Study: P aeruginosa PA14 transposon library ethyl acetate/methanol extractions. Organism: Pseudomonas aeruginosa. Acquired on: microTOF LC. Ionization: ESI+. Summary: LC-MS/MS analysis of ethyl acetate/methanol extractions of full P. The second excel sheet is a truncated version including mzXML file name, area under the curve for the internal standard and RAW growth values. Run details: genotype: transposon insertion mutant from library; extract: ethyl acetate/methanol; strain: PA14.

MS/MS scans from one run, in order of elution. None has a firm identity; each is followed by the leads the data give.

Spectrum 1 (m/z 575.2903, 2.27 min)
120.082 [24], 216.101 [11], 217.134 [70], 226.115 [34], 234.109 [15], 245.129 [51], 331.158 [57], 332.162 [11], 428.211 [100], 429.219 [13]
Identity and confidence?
Likely NC(=O)CCC(NC(=O)C1CCCN1C(=O)C1CCCN1C(=O)C(N)Cc1ccccc1)C(=O)NC(CO)C(=O)O or a close isomer (C27H38N6O8, [M+H]+). Confidence 0.74.
Structure candidates for C27H38N6O8 [M+H]+, most likely first: 0.74 NC(=O)CCC(NC(=O)C1CCCN1C(=O)C1CCCN1C(=O)C(N)Cc1ccccc1)C(=O)NC(CO)C(=O)O; 0.26 none of these
Peak assignments: 429.219: C20H33N2O8+ (C7H6N4 lost); 245.129: C14H17N2O2+; 234.109: C8H16N3O5+; 226.115: C5H16N5O5+; 217.134: C13H17N2O+; 216.101: C13H14NO2+; 120.082: C8H10N+

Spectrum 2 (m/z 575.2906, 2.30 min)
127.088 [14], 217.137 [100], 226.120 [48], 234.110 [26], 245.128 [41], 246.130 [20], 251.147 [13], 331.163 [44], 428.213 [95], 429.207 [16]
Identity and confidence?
The ion is C27H39N6O8+. This scan alone may not settle the call. Confidence 0.90.
Peak assignments: 245.128: C14H17N2O2+; 127.088: C6H11N2O+

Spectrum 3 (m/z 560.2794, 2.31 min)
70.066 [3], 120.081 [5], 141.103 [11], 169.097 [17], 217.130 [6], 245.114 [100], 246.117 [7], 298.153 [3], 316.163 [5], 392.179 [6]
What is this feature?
Likely CC(N)C(=O)N1CCCC1C(=O)NC(Cc1ccccc1)C(=O)N1CCCC1C(=O)NC(CCC(=O)O)C(=O)O or a close isomer (C27H37N5O8, [M+H]+). Confidence 0.78.
Structure candidates for C27H37N5O8 [M+H]+, most likely first: 0.78 CC(N)C(=O)N1CCCC1C(=O)NC(Cc1ccccc1)C(=O)N1CCCC1C(=O)NC(CCC(=O)O)C(=O)O; 0.22 none of these
Peak assignments: 245.114: C10H17N2O5+; 217.130: C8H17N4O3+; 169.097: C8H13N2O2+; 141.103: C7H13N2O+; 120.081: C8H10N+

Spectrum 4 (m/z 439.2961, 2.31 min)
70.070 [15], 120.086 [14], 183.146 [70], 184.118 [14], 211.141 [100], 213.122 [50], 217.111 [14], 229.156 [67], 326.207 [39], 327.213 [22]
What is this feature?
Likely formula C22H38N4O5 ([M+H]+, ion C22H39N4O5+). This scan alone may not settle the call. Confidence 0.92.
Structure candidates for C22H38N4O5 [M+H]+, most likely first: 0.06 CCC(C)C(N)C(=O)N1CCCC1C(=O)NC(CC(C)C)C(=O)N1CCCC1C(=O)O (in silico); 0.06 CC(C)CC(N)C(=O)N1CCCC1C(=O)NC(CC(C)C)C(=O)N1CCCC1C(=O)O (in silico); 0.04 CCC(C)C(NC(=O)C1CCCN1C(=O)C(N)CC(C)C)C(=O)N1CCCC1C(=O)O (in silico); 0.84 none of these
Peak assignments: 327.213: C18H31O5+ (C4H8N4 lost); 326.207: C16H28N3O4+ (C6H11NO lost); 213.122: C10H17N2O3+; 211.141: C6H19N4O4+

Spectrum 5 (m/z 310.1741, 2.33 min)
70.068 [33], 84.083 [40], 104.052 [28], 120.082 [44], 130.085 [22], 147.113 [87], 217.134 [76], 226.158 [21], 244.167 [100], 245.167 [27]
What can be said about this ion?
Ion formula probably C15H24N3O4+. This spectrum alone may not be enough to confirm it. Confidence 0.63.
Structure candidates for C15H23N3O4 [M+H]+, most likely first: 0.35 Pro-Pro-Pro, O=C(O)C1CCCN1C(=O)C1CCCN1C(=O)C1CCCN1; 0.65 none of these
Peak assignments: 244.167: C11H22N3O3+ (C4H2O lost); 217.134: C13H17N2O+ (C2H7NO3 lost); 147.113: C6H15N2O2+ (C9H9NO2 lost); 130.085: C6H12NO2+ (C9H12N2O2 lost); 120.082: C8H10N+ (C7H14N2O4 lost)

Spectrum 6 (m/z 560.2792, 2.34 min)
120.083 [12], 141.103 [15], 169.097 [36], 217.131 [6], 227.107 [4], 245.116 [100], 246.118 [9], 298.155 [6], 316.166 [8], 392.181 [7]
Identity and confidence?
Likely CC(N)C(=O)N1CCCC1C(=O)NC(Cc1ccccc1)C(=O)N1CCCC1C(=O)NC(CCC(=O)O)C(=O)O or a close isomer (C27H37N5O8, [M+H]+). Confidence 0.78.
Structure candidates for C27H37N5O8 [M+H]+, most likely first: 0.78 CC(N)C(=O)N1CCCC1C(=O)NC(Cc1ccccc1)C(=O)N1CCCC1C(=O)NC(CCC(=O)O)C(=O)O; 0.22 none of these
Peak assignments: 298.155: C17H20N3O2+; 227.107: C15H15O2+; 217.131: C8H17N4O3+; 169.097: C8H13N2O2+; 141.103: C7H13N2O+; 120.083: C8H10N+

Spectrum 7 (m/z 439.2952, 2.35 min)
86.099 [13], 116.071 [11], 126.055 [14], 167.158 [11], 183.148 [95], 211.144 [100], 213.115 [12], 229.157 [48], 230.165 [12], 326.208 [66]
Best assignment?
Likely formula C22H38N4O5 ([M+H]+, ion C22H39N4O5+). This scan alone may not settle the call. Confidence 0.93.
Structure candidates for C22H38N4O5 [M+H]+, most likely first: 0.06 CCC(C)C(N)C(=O)N1CCCC1C(=O)NC(CC(C)C)C(=O)N1CCCC1C(=O)O (in silico); 0.06 CC(C)CC(N)C(=O)N1CCCC1C(=O)NC(CC(C)C)C(=O)N1CCCC1C(=O)O (in silico); 0.04 CCC(C)C(NC(=O)C1CCCN1C(=O)C(N)CC(C)C)C(=O)N1CCCC1C(=O)O (in silico); 0.84 none of these
Peak assignments: 230.165: C14H20N3+; 211.144: C11H19N2O2+; 183.148: C10H19N2O+; 126.055: C6H8NO2+; 116.071: C5H10NO2+

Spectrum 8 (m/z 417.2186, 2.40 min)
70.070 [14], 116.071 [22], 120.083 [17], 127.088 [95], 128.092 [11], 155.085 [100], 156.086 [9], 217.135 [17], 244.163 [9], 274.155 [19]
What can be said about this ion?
Ion formula probably C21H29N4O5+. This scan alone may not settle the call. Confidence 0.70.
Structure candidates for C21H28N4O5 [M+H]+, most likely first: 0.13 NCC(=O)N1CCCC1C(=O)NC(Cc1ccccc1)C(=O)N1CCCC1C(=O)O (in silico); 0.87 none of these
Peak assignments: 274.155: C15H20N3O2+ (C6H9NO3 lost); 244.163: C11H22N3O3+ (C10H7NO2 lost); 217.135: C13H17N2O+; 155.085: C12H11+; 127.088: C6H11N2O+; 116.071: C5H10NO2+

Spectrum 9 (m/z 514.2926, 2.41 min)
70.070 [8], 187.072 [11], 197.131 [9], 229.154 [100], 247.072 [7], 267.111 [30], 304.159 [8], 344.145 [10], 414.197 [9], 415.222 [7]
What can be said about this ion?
Likely formula C23H39N5O8 ([M+H]+, ion C23H40N5O8+). This scan alone may not settle the call. Confidence 0.90.
Peak assignments: 414.197: C17H28N5O7+ (C6H12O lost); 344.145: C14H22N3O7+ (C9H18N2O lost); 304.159: C11H22N5O5+; 247.072: C12H11N2O4+; 229.154: C11H21N2O3+; 197.131: C15H17+; 187.072: C7H11N2O4+

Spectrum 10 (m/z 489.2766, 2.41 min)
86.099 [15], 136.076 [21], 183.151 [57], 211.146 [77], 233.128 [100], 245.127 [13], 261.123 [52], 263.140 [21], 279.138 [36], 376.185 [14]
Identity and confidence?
Likely formula C25H36N4O6 ([M+H]+, ion C25H37N4O6+). This scan alone may not settle the call. Confidence 0.78.
Structure candidates for C25H36N4O6 [M+H]+, most likely first: 0.24 CC(C)CC(N)C(=O)N1CCCC1C(=O)NC(Cc1ccc(O)cc1)C(=O)N1CCCC1C(=O)O; 0.04 CCC(C)C(N)C(=O)N1CCCC1C(=O)NC(Cc1ccc(O)cc1)C(=O)N1CCCC1C(=O)O (in silico); 0.72 none of these
Peak assignments: 376.185: C19H26N3O5+ (C6H11NO lost); 279.138: C19H19O2+; 261.123: C14H17N2O3+; 233.128: C13H17N2O2+; 183.151: C10H19N2O+; 136.076: C8H10NO+

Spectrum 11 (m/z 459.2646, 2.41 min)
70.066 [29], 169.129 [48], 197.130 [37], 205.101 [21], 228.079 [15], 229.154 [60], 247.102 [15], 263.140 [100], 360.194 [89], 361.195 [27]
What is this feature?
Ion formula probably C24H35N4O5+. This scan alone may not settle the call. Confidence 0.79.
Structure candidates for C24H34N4O5 [M+H]+, most likely first: 0.08 CC(C)C(N)C(=O)N1CCCC1C(=O)N1CCCC1C(=O)NC(Cc1ccccc1)C(=O)O (in silico); 0.03 CC(C)C(NC(=O)C1CCCN1)C(=O)N1CCCC1C(=O)NC(Cc1ccccc1)C(=O)O (in silico); 0.03 CC(C)C(N)C(=O)N1CCCC1C(=O)NC(Cc1ccccc1)C(=O)N1CCCC1C(=O)O (in silico); 0.86 none of these
Peak assignments: 360.194: C19H26N3O4+ (C5H9NO lost); 263.140: C14H19N2O3+ (C10H16N2O2 lost); 247.102: C8H15N4O5+; 229.154: C11H21N2O3+; 205.101: C16H13+; 70.066: C4H8N+

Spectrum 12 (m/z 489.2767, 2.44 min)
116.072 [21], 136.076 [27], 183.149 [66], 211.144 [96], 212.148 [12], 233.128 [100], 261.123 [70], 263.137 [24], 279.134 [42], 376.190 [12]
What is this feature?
Ion formula probably C25H37N4O6+. This scan alone may not settle the call. Confidence 0.72.
Structure candidates for C25H36N4O6 [M+H]+, most likely first: 0.21 CC(C)CC(N)C(=O)N1CCCC1C(=O)NC(Cc1ccc(O)cc1)C(=O)N1CCCC1C(=O)O; 0.03 CCC(C)C(N)C(=O)N1CCCC1C(=O)NC(Cc1ccc(O)cc1)C(=O)N1CCCC1C(=O)O (in silico); 0.76 none of these
Peak assignments: 279.134: C14H19N2O4+; 261.123: C14H17N2O3+; 233.128: C13H17N2O2+; 211.144: C11H19N2O2+; 183.149: C10H19N2O+; 136.076: C8H10NO+; 116.072: C5H10NO2+

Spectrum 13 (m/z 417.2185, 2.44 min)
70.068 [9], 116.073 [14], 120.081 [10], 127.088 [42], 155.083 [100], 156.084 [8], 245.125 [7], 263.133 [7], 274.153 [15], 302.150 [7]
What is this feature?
Likely formula C21H28N4O5 ([M+H]+, ion C21H29N4O5+). This scan alone may not settle the call. Confidence 0.71.
Structure candidates for C21H28N4O5 [M+H]+, most likely first: 0.15 NCC(=O)N1CCCC1C(=O)NC(Cc1ccccc1)C(=O)N1CCCC1C(=O)O (in silico); 0.85 none of these
Peak assignments: 302.150: C16H20N3O3+ (C5H9NO2 lost); 274.153: C15H20N3O2+ (C6H9NO3 lost); 263.133: C9H19N4O5+ (C12H10 lost); 245.125: C9H17N4O4+ (C12H12O lost); 155.083: C7H11N2O2+; 127.088: C6H11N2O+; 120.081: C8H10N+

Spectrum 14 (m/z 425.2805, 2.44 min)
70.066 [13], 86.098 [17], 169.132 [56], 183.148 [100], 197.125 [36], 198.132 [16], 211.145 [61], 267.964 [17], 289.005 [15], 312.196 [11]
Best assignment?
Likely formula C21H36N4O5 ([M+H]+, ion C21H37N4O5+). This scan alone may not settle the call. Confidence 0.85.
Structure candidates for C21H36N4O5 [M+H]+, most likely first: 0.12 CC(C)CC(N)C(=O)N1CCCC1C(=O)NC(C(=O)N1CCCC1C(=O)O)C(C)C (in silico); 0.04 CCC(C)C(N)C(=O)N1CCCC1C(=O)NC(C(=O)N1CCCC1C(=O)O)C(C)C (in silico); 0.84 none of these
Peak assignments: 312.196: C20H26NO2+ (CH11N3O3 lost); 211.145: C11H19N2O2+; 197.125: C5H17N4O4+; 183.148: C10H19N2O+; 169.132: C9H17N2O+; 86.098: C5H12N+; 70.066: C4H8N+

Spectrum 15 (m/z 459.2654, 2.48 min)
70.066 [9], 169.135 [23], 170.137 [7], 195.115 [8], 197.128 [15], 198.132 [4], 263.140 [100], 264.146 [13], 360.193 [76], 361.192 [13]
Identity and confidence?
Ion formula probably C24H35N4O5+. This scan alone may not settle the call. Confidence 0.76.
Structure candidates for C24H34N4O5 [M+H]+, most likely first: 0.08 CC(C)C(N)C(=O)N1CCCC1C(=O)N1CCCC1C(=O)NC(Cc1ccccc1)C(=O)O (in silico); 0.03 CC(C)C(N)C(=O)N1CCCC1C(=O)NC(Cc1ccccc1)C(=O)N1CCCC1C(=O)O (in silico); 0.03 CC(C)C(NC(=O)C1CCCN1)C(=O)N1CCCC1C(=O)NC(Cc1ccccc1)C(=O)O (in silico); 0.86 none of these
Peak assignments: 361.192: C23H25N2O2+ (CH10N2O3 lost); 360.193: C19H26N3O4+ (C5H9NO lost); 197.128: C10H17N2O2+; 169.135: C9H17N2O+; 70.066: C4H8N+

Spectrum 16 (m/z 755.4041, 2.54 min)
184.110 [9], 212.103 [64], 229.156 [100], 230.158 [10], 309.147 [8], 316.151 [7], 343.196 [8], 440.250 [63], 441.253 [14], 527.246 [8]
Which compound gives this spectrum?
Likely formula C33H54N8O12 ([M+H]+, ion C33H55N8O12+). Confidence 0.90.
Peak assignments: 229.156: C11H21N2O3+; 212.103: C9H14N3O3+

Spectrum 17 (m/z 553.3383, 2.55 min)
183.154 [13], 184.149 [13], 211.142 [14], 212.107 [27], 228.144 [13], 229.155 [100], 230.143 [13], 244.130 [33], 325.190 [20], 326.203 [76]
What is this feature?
Likely formula C26H44N6O7 ([M+H]+, ion C26H45N6O7+). This scan alone may not settle the call. Confidence 0.88.
Peak assignments: 326.203: C11H28N5O6+; 325.190: C15H25N4O4+; 244.130: C10H18N3O4+; 229.155: C11H21N2O3+; 228.144: C9H18N5O2+; 212.107: C14H14NO+

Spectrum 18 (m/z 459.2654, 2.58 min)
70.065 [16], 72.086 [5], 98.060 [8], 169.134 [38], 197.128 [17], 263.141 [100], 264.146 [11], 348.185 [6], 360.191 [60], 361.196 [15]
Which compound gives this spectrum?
Ion formula probably C24H35N4O5+. This scan alone may not settle the call. Confidence 0.73.
Peak assignments: 360.191: C19H26N3O4+ (C5H9NO lost); 197.128: C10H17N2O2+; 169.134: C9H17N2O+; 98.060: C5H8NO+; 70.065: C4H8N+

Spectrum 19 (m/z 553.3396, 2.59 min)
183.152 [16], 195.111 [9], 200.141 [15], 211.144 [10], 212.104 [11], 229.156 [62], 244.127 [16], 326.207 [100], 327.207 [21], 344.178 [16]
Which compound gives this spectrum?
Likely formula C26H44N6O7 ([M+H]+, ion C26H45N6O7+). This scan alone may not settle the call. Confidence 0.87.
Peak assignments: 212.104: C9H14N3O3+; 211.144: C11H19N2O2+

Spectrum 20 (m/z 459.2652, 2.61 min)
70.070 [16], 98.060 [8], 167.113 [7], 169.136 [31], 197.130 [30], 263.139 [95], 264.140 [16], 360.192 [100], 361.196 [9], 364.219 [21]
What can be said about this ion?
Ion formula probably C24H35N4O5+. This scan alone may not settle the call. Confidence 0.75.
Structure candidates for C24H34N4O5 [M+H]+, most likely first: 0.07 CC(C)C(N)C(=O)N1CCCC1C(=O)N1CCCC1C(=O)NC(Cc1ccccc1)C(=O)O (in silico); 0.03 CC(C)C(NC(=O)C1CCCN1)C(=O)N1CCCC1C(=O)NC(Cc1ccccc1)C(=O)O (in silico); 0.90 none of these
Peak assignments: 364.219: C19H30N3O4+ (C5H5NO lost); 360.192: C19H26N3O4+ (C5H9NO lost); 263.139: C14H19N2O3+ (C10H16N2O2 lost); 167.113: C4H15N4O3+; 98.060: C5H8NO+

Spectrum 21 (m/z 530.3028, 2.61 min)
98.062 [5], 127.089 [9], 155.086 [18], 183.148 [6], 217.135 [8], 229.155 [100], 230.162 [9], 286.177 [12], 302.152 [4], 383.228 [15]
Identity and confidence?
Likely formula C27H39N5O6 ([M+H]+, ion C27H40N5O6+). This scan alone may not settle the call. Confidence 0.77.
Structure candidates for C27H39N5O6 [M+H]+, most likely first: 0.26 CCC(C)C(NC(=O)C1CCCN1C(=O)CNC(=O)C1CCCN1C(=O)C(N)Cc1ccccc1)C(=O)O; 0.06 CC(C)CC(NC(=O)C1CCCN1C(=O)CNC(=O)C1CCCN1C(=O)C(N)Cc1ccccc1)C(=O)O (in silico); 0.03 CCC(C)C(NC(=O)C1CCCN1C(=O)C(Cc1ccccc1)NC(=O)C1CCCN1C(=O)CN)C(=O)O; 0.65 none of these
Peak assignments: 383.228: C18H31N4O5+ (C9H9NO lost); 302.152: C16H20N3O3+; 230.162: C9H20N5O2+; 229.155: C11H21N2O3+; 217.135: C13H17N2O+; 183.148: C10H19N2O+; 155.086: C12H11+

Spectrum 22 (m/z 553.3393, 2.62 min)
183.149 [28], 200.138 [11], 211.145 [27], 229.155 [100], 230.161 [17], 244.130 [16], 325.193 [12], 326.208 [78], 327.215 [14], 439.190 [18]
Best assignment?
Likely formula C26H44N6O7 ([M+H]+, ion C26H45N6O7+). This scan alone may not settle the call. Confidence 0.87.
Peak assignments: 439.190: C18H27N6O7+ (C8H18 lost); 244.130: C10H18N3O4+; 230.161: C9H20N5O2+; 229.155: C11H21N2O3+; 211.145: C11H19N2O2+; 183.149: C10H19N2O+

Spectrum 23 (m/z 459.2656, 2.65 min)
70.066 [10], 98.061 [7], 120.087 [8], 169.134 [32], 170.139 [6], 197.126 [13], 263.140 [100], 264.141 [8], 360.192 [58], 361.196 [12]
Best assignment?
Ion formula probably C24H35N4O5+. This scan alone may not settle the call. Confidence 0.77.
Structure candidates for C24H34N4O5 [M+H]+, most likely first: 0.08 CC(C)C(N)C(=O)N1CCCC1C(=O)N1CCCC1C(=O)NC(Cc1ccccc1)C(=O)O (in silico); 0.03 CC(C)C(NC(=O)C1CCCN1)C(=O)N1CCCC1C(=O)NC(Cc1ccccc1)C(=O)O (in silico); 0.89 none of these
Peak assignments: 360.192: C19H26N3O4+ (C5H9NO lost); 197.126: C5H17N4O4+; 169.134: C9H17N2O+; 98.061: C5H8NO+; 70.066: C4H8N+

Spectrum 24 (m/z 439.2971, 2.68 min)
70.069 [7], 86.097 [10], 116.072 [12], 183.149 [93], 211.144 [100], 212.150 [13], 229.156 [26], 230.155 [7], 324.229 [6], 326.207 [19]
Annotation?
Ion formula probably C22H39N4O5+. This scan alone may not settle the call. Confidence 0.73.
Structure candidates for C22H38N4O5 [M+H]+, most likely first: 0.05 CCC(C)C(N)C(=O)N1CCCC1C(=O)NC(CC(C)C)C(=O)N1CCCC1C(=O)O (in silico); 0.04 CC(C)CC(N)C(=O)N1CCCC1C(=O)NC(CC(C)C)C(=O)N1CCCC1C(=O)O (in silico); 0.03 CCC(C)C(NC(=O)C1CCCN1C(=O)C(N)CC(C)C)C(=O)N1CCCC1C(=O)O (in silico); 0.88 none of these
Peak assignments: 326.207: C16H28N3O4+ (C6H11NO lost); 324.229: C17H30N3O3+ (C5H9NO2 lost); 230.155: C15H20NO+; 229.156: C11H21N2O3+; 211.144: C11H19N2O2+; 183.149: C10H19N2O+; 116.072: C5H10NO2+; 86.097: C5H12N+

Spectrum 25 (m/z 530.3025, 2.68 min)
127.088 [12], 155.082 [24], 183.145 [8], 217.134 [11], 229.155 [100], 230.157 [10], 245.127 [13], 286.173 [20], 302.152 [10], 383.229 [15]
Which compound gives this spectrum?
[M+H]+ of C27H39N5O6; a weak lead is CCC(C)C(NC(=O)C1CCCN1C(=O)CNC(=O)C1CCCN1C(=O)C(N)Cc1ccccc1)C(=O)O or something close to it. Confidence 0.52.
Structure candidates for C27H39N5O6 [M+H]+, most likely first: 0.36 CCC(C)C(NC(=O)C1CCCN1C(=O)CNC(=O)C1CCCN1C(=O)C(N)Cc1ccccc1)C(=O)O; 0.08 CC(C)CC(NC(=O)C1CCCN1C(=O)CNC(=O)C1CCCN1C(=O)C(N)Cc1ccccc1)C(=O)O (in silico); 0.04 CCC(C)C(NC(=O)C1CCCN1C(=O)C(Cc1ccccc1)NC(=O)C1CCCN1C(=O)CN)C(=O)O; 0.52 none of these
Peak assignments: 302.152: C16H20N3O3+; 245.127: C14H17N2O2+; 229.155: C11H21N2O3+; 217.134: C13H17N2O+; 155.082: C7H11N2O2+; 127.088: C6H11N2O+

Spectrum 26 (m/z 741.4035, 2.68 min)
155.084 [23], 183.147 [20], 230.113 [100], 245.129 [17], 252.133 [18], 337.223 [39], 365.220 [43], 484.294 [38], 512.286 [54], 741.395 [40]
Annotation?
Ion formula probably C36H53N8O9+. This scan alone may not settle the call. Confidence 0.65.
Structure candidates for C36H52N8O9 [M+H]+, most likely first: 0.39 CCC(C)C(NC(=O)C1CCCN1C(=O)CNC(=O)C1CCCN1C(=O)C(N)Cc1ccccc1)C(=O)N1CCCC1C(=O)NC(CC(N)=O)C(=O)O; 0.61 none of these
Peak assignments: 741.395: C36H53N8O9+ precursor; 155.084: C12H11+

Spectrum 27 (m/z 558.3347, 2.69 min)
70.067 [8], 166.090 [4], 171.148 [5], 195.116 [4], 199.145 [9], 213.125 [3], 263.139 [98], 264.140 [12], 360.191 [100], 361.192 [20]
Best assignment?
Likely CC(C)C(N)C(=O)NC(C(=O)N1CCCC1C(=O)N1CCCC1C(=O)NC(Cc1ccccc1)C(=O)O)C(C)C or a close isomer (C29H43N5O6, [M+H]+). Confidence 0.77.
Structure candidates for C29H43N5O6 [M+H]+, most likely first: 0.77 CC(C)C(N)C(=O)NC(C(=O)N1CCCC1C(=O)N1CCCC1C(=O)NC(Cc1ccccc1)C(=O)O)C(C)C; 0.23 none of these
Peak assignments: 263.139: C14H19N2O3+; 199.145: C10H19N2O2+; 171.148: C9H19N2O+; 70.067: C4H8N+

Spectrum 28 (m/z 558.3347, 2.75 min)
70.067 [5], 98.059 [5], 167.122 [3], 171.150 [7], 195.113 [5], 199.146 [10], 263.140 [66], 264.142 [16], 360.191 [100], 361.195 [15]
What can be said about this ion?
Likely CC(C)C(N)C(=O)NC(C(=O)N1CCCC1C(=O)N1CCCC1C(=O)NC(Cc1ccccc1)C(=O)O)C(C)C or a close isomer (C29H43N5O6, [M+H]+). Confidence 0.76.
Structure candidates for C29H43N5O6 [M+H]+, most likely first: 0.76 CC(C)C(N)C(=O)NC(C(=O)N1CCCC1C(=O)N1CCCC1C(=O)NC(Cc1ccccc1)C(=O)O)C(C)C; 0.24 none of these
Peak assignments: 199.146: C15H19+; 195.113: C10H15N2O2+; 171.150: C9H19N2O+; 98.059: C5H8NO+; 70.067: C4H8N+

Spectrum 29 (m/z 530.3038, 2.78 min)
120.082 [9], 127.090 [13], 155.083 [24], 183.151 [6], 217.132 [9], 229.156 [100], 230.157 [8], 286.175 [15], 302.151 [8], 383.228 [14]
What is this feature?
[M+H]+ of C27H39N5O6; a weak lead is CCC(C)C(NC(=O)C1CCCN1C(=O)CNC(=O)C1CCCN1C(=O)C(N)Cc1ccccc1)C(=O)O or something close to it. Likely class: Polypeptides. Confidence 0.52.
Structure candidates for C27H39N5O6 [M+H]+, most likely first: 0.36 CCC(C)C(NC(=O)C1CCCN1C(=O)CNC(=O)C1CCCN1C(=O)C(N)Cc1ccccc1)C(=O)O; 0.08 CC(C)CC(NC(=O)C1CCCN1C(=O)CNC(=O)C1CCCN1C(=O)C(N)Cc1ccccc1)C(=O)O (in silico); 0.04 CCC(C)C(NC(=O)C1CCCN1C(=O)C(Cc1ccccc1)NC(=O)C1CCCN1C(=O)CN)C(=O)O; 0.52 none of these
Peak assignments: 302.151: C16H20N3O3+; 229.156: C11H21N2O3+; 217.132: C13H17N2O+; 183.151: C10H19N2O+; 155.083: C7H11N2O2+; 120.082: C8H10N+

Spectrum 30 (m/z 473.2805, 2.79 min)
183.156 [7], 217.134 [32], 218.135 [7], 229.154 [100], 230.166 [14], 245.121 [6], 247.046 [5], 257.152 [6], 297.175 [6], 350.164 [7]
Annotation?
Likely formula C25H36N4O5 ([M+H]+, ion C25H37N4O5+). Likely class: Polypeptides. This scan alone may not settle the call. Confidence 0.84.
Structure candidates for C25H36N4O5 [M+H]+, most likely first: 0.15 CCC(C)C(NC(=O)C1CCCN1C(=O)C(Cc1ccccc1)NC(=O)C1CCCN1)C(=O)O (in silico); 0.03 CC(C)CC(NC(=O)C1CCCN1C(=O)C(Cc1ccccc1)NC(=O)C1CCCN1)C(=O)O (in silico); 0.82 none of these
Peak assignments: 247.046: C10H7N4O4+; 230.166: C14H20N3+; 229.154: C11H21N2O3+; 217.134: C13H17N2O+

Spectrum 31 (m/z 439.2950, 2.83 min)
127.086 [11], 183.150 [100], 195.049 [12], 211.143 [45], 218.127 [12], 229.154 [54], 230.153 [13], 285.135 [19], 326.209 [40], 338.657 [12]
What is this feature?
Likely formula C22H38N4O5 ([M+H]+, ion C22H39N4O5+). This scan alone may not settle the call. Confidence 0.81.
Peak assignments: 230.153: C15H20NO+; 229.154: C11H21N2O3+; 218.127: C12H16N3O+; 211.143: C11H19N2O2+; 195.049: C7H7N4O3+; 183.150: C10H19N2O+; 127.086: C6H11N2O+

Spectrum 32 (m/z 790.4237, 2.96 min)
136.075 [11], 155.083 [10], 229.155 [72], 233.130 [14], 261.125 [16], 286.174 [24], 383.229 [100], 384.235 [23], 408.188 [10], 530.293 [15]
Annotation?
Likely CCC(C)C(NC(=O)C1CCCN1C(=O)CNC(=O)C1CCCN1C(=O)C(Cc1ccccc1)NC(=O)C1CCCN1C(=O)C(N)Cc1ccc(O)cc1)C(=O)O or a close isomer (C41H55N7O9, [M+H]+). Confidence 0.71.
Structure candidates for C41H55N7O9 [M+H]+, most likely first: 0.71 CCC(C)C(NC(=O)C1CCCN1C(=O)CNC(=O)C1CCCN1C(=O)C(Cc1ccccc1)NC(=O)C1CCCN1C(=O)C(N)Cc1ccc(O)cc1)C(=O)O; 0.29 none of these
Peak assignments: 229.155: C11H21N2O3+; 136.075: C8H10NO+

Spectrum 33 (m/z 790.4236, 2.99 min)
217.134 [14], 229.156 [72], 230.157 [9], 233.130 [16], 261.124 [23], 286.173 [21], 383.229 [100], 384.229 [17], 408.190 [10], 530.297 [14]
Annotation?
Likely formula C41H55N7O9 ([M+H]+, ion C41H56N7O9+). This scan alone may not settle the call. Confidence 0.76.
Structure candidates for C41H55N7O9 [M+H]+, most likely first: 0.48 CCC(C)C(NC(=O)C1CCCN1C(=O)CNC(=O)C1CCCN1C(=O)C(Cc1ccccc1)NC(=O)C1CCCN1C(=O)C(N)Cc1ccc(O)cc1)C(=O)O; 0.52 none of these
Peak assignments: 233.130: C13H17N2O2+; 229.156: C11H21N2O3+; 217.134: C13H17N2O+

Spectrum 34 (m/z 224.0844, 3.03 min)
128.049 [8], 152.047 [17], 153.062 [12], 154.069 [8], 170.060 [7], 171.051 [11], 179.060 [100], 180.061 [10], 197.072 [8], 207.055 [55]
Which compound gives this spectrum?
Likely phenazine-1-carboxamide, NC(=O)c1cccc2nc3ccccc3nc12 (C13H9N3O, [M+H]+). Likely class: Diazanaphthalenes. This scan alone may not settle the call. Confidence 0.86.
Structure candidates for C13H9N3O [M+H]+, most likely first: 0.86 phenazine-1-carboxamide, NC(=O)c1cccc2nc3ccccc3nc12; 0.14 none of these
Peak assignments: 207.055: C13H7N2O+ (NH3 lost); 197.072: C12H9N2O+ (HCN lost); 179.060: C12H7N2+ (CH3NO lost); 170.060: C11H8NO+ (C2H2N2 lost); 128.049: C9H6N+ (C4H4N2O lost)
